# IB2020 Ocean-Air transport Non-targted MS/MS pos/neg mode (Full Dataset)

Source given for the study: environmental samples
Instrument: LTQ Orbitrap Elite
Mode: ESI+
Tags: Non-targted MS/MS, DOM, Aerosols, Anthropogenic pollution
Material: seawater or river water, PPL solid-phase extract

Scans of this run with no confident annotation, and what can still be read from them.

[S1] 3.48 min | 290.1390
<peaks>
    mz 168.1016 intensity 689 C9H14NO2+
    mz 272.1272 intensity 52 C16H18NO3+ loss of H2O
    mz 290.1375 intensity 999 C16H20NO4+ precursor
</peaks>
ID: Tentatively Benzoylecgonine, CN1C2CCC1C(C(=O)O)C(OC(=O)c1ccccc1)C2 (C16H19NO4, [M+H]+). Likely class: Benzene and substituted derivatives.
Candidates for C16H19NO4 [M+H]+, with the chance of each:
  Benzoylecgonine, CN1C2CCC1C(C(=O)O)C(OC(=O)c1ccccc1)C2: 0.53
  Norcocaine, COC(=O)C1C2CCC(CC1OC(=O)c1ccccc1)N2: 0.20
  not listed: 0.27

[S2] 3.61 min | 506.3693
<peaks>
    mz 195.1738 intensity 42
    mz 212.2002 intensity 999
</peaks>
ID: Tentative formulas, best first: C26H52NO8+ 0.86. Assuming C26H52NO8+: peaks explained: 212.2002 C13H26NO+, 195.1738 C13H23O+.

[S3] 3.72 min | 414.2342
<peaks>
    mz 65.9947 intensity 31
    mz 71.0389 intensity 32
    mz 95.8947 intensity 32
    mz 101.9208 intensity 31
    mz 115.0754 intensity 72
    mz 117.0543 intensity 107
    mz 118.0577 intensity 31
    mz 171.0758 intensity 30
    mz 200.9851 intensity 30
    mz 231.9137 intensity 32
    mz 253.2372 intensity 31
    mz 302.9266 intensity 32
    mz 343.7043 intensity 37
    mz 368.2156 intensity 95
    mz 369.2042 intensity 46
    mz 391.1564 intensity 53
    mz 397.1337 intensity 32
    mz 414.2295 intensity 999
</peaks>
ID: Composition C17H36NO10+; not identified further. This scan alone may not settle the call.
